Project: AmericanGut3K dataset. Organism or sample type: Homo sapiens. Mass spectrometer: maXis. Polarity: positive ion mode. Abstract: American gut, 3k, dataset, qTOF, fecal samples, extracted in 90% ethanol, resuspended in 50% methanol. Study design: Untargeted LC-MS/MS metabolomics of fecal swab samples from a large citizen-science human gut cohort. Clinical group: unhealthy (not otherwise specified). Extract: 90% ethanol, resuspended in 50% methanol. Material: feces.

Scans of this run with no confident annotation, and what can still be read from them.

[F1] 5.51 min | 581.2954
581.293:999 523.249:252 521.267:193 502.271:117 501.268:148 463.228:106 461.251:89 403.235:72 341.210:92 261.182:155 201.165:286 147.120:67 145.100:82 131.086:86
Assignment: Tentative composition C28H46NaO11+. This scan alone may not settle the call.

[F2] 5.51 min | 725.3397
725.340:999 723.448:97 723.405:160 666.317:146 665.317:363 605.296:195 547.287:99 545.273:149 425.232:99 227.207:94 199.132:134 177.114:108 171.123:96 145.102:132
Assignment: Mass differences fit C2H4O2 to 665.317, C6H12O6 to 545.273. Fragments with one fitting formula: 171.123 C7H15N4O+.

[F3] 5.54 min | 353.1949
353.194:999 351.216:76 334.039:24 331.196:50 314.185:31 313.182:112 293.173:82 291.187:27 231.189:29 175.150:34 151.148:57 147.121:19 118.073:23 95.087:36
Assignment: Ion formula C17H30NaO6+; adduct and structure open. This scan alone may not settle the call.

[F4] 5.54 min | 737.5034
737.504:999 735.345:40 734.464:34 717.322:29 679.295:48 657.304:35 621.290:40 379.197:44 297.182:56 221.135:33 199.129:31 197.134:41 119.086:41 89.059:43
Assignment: Ion formula C36H74NaO13+; adduct and structure open. Another ion of the same compound would help confirm this.

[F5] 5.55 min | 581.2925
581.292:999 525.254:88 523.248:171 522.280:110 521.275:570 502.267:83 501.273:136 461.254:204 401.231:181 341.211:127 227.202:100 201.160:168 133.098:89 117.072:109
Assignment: Tentative composition C30H45O11+. This scan alone may not settle the call.

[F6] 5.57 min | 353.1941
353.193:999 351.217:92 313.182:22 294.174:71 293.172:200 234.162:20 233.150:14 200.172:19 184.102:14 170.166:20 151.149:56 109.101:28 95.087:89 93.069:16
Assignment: Tentative composition C17H30NaO6+. This scan alone may not settle the call.

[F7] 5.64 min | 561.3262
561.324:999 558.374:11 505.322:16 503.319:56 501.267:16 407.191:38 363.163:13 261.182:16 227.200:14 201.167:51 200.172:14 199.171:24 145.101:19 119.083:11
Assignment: Ion formula C26H50NaO11+; adduct and structure open. This scan alone may not settle the call.

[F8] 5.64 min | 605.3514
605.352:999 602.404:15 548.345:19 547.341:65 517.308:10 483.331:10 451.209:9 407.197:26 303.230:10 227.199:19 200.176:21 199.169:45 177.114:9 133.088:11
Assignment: [M+Na]+ of C28H54O12; best candidate, uncertain: CCCCCCCCCC(=O)OCCOCCOCCOCCOCCOCCOCCOCCOCC(=O)O. This scan alone may not settle the call.
Ranked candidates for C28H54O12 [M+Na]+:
CCCCCCCCCC(=O)OCCOCCOCCOCCOCCOCCOCCOCCOCC(=O)O (0.69)
none of these (0.31)
Assigned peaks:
199.169 C12H23O2+
227.199 C14H27O2+
483.331 C27H47O7+
547.341 C26H52NaO10+ (C2H2O2 lost)
605.352 precursor

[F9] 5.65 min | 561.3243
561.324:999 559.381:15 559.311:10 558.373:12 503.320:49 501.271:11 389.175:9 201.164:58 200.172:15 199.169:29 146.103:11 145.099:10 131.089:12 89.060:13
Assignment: [M+Na]+ of C26H50O11; best candidate, uncertain: CCCCCCCCCC(=O)OCCOCCOCCOCCOCCOCCOCCOCC(=O)O. This scan alone may not settle the call.
Ranked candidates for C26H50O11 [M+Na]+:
CCCCCCCCCC(=O)OCCOCCOCCOCCOCCOCCOCCOCC(=O)O (0.69)
none of these (0.31)
Assigned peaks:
89.060 C4H9O2+
199.169 C12H23O2+
201.164 C15H21+
389.175 C16H30NaO9+
561.324 precursor

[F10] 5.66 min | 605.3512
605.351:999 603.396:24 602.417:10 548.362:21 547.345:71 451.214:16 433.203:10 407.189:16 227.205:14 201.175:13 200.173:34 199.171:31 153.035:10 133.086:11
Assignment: Ion formula C28H54NaO12+; adduct and structure open. This scan alone may not settle the call.

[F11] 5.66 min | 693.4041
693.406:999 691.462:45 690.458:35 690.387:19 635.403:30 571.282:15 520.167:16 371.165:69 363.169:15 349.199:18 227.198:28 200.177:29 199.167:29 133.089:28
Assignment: Tentative composition C32H62NaO14+. Another ion of the same compound would help confirm this.

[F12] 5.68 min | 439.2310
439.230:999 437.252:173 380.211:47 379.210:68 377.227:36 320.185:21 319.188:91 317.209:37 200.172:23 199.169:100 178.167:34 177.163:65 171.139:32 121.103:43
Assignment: Likely formula C21H36O8 ([M+Na]+, ion C21H36NaO8+). Likely class: Carboxylic acids and derivatives.
Assigned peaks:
171.139 C10H19O2+
177.163 C13H21+
199.169 C12H23O2+
377.227 C20H34NaO5+ (CH2O3 lost)
439.230 precursor

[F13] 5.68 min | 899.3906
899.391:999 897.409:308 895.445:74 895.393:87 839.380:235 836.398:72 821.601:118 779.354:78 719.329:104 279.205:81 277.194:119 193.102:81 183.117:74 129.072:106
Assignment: Tentative composition C41H64NaO20+. This scan alone may not settle the call.

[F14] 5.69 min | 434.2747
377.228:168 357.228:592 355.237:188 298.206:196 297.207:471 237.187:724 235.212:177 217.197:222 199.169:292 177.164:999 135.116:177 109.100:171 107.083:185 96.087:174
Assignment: Tentative composition C21H40NO8+.
Ranked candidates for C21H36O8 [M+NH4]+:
CC(=CCCC(C)OC1OC(CO)C(O)C(O)C1O)CCC1CC(=O)OC1(C)C (0.08)
CC(C)=CCCC(C)=CCCC(C)(CC(=O)O)OC1OC(CO)C(O)C(O)C1O (0.05)
CC(C)C1CCC2(C)C(OC3OC(CO)C(O)C(O)C3O)CCC2C1C(=O)CO (0.04)
none of these (0.83)
Assigned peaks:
109.100 C8H13+
135.116 C10H15+
177.164 C13H21+
199.169 C12H23O2+
297.207 C17H29O4+
355.237 C19H33NO5+•
357.228 C19H33O6+ (C2H7NO2 lost)

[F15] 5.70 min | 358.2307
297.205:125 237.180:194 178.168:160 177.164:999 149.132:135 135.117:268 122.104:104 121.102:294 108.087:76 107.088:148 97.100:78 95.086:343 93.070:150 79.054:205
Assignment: Fragments with one fitting formula: 149.132 C11H17+, 135.117 C10H15+, 121.102 C9H13+, 97.100 C7H13+, 95.086 C7H11+, 93.070 C7H9+, 79.054 C6H7+.

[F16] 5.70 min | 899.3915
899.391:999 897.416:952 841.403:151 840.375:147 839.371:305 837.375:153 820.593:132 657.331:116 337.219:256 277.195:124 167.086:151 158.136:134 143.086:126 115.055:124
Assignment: Tentative composition C41H64NaO20+. This scan alone may not settle the call.
Assigned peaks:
115.055 C9H7+
167.086 C13H11+
277.195 C21H25+
337.219 C16H33O7+
899.391 precursor

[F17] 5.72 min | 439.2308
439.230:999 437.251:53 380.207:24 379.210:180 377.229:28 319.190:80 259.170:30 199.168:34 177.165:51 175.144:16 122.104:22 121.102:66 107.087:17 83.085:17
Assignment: Ion formula C21H36NaO8+; adduct and structure open. This scan alone may not settle the call.
Assigned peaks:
83.085 C6H11+
199.168 C12H23O2+
319.190 C19H27O4+
377.229 C20H34NaO5+ (CH2O3 lost)
439.230 precursor

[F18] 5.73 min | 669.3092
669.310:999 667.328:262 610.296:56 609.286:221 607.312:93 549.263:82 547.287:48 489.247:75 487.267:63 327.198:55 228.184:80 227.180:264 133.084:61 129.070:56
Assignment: Tentative composition C31H50NaO14+.
Assigned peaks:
129.070 C10H9+
227.180 C17H23+
489.247 C25H38NaO8+
549.263 C27H42NaO10+
609.286 C29H46NaO12+ (C2H4O2 lost)
669.310 precursor

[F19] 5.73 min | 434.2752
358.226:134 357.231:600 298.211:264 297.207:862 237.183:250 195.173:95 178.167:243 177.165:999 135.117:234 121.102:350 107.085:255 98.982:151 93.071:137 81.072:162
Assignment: Ion formula C21H40NO8+; adduct and structure open. This scan alone may not settle the call.

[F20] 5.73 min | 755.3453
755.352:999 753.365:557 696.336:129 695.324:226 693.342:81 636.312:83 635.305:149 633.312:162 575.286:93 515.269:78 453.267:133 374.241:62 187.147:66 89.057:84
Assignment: Mass differences fit C2H4O2 to 695.324.

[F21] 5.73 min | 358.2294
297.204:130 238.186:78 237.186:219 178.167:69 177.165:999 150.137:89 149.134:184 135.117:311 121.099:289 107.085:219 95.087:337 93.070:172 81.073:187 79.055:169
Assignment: Fragments with one fitting formula: 135.117 C10H15+, 107.085 C8H11+, 93.070 C7H9+.

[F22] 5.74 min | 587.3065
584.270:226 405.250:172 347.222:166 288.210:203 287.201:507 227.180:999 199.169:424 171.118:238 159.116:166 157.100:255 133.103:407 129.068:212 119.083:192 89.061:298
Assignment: Tentative composition C29H47O12+.

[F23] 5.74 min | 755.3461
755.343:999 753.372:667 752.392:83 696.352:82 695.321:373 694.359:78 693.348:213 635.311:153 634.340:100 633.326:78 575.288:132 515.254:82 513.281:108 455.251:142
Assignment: Tentative composition C35H56NaO16+. Another ion of the same compound would help confirm this.

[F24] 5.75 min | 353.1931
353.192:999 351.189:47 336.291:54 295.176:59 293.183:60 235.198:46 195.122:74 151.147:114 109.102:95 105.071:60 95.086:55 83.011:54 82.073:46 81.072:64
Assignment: Tentative composition C17H30NaO6+.

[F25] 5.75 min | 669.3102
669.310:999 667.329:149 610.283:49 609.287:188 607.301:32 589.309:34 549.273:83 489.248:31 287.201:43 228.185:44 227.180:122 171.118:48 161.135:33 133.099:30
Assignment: Tentative composition C31H50NaO14+.
Assigned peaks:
227.180 C17H23+
287.201 C19H27O2+
489.248 C25H38NaO8+
609.287 C29H46NaO12+ (C2H4O2 lost)
669.310 precursor

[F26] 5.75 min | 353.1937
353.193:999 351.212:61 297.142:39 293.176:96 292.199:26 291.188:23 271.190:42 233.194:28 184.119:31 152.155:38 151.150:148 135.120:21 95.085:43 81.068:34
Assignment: Tentative composition C17H30NaO6+.

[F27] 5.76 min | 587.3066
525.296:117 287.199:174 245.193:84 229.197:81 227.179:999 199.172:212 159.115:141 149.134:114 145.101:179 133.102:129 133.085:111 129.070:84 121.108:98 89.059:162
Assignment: Tentative composition C29H47O12+.
Assigned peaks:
89.059 C4H9O2+
129.070 C10H9+
145.101 C11H13+
227.179 C17H23+
287.199 C19H27O2+

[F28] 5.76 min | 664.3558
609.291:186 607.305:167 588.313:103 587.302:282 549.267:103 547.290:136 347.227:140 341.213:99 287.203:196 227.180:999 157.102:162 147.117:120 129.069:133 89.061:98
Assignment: Tentative composition C31H54NO14+. Another ion of the same compound would help confirm this.
Assigned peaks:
129.069 C10H9+
147.117 C11H15+
157.102 C12H13+
227.180 C17H23+
547.290 C30H43O9+
549.267 C29H41O10+
587.302 C29H47O12+ (C2H7NO2 lost)
588.313 C29H48O12+•

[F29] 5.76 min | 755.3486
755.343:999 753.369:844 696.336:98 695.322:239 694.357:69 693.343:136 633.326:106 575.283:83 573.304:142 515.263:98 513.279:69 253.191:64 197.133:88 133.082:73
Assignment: Tentative composition C35H56NaO16+. Another ion of the same compound would help confirm this.
Assigned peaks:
197.133 C15H17+
513.279 C28H42NaO7+
515.263 C27H40NaO8+
575.283 C29H44NaO10+
693.343 C34H54NaO13+ (CH2O3 lost)
695.322 C33H52NaO14+ (C2H4O2 lost)
755.343 precursor
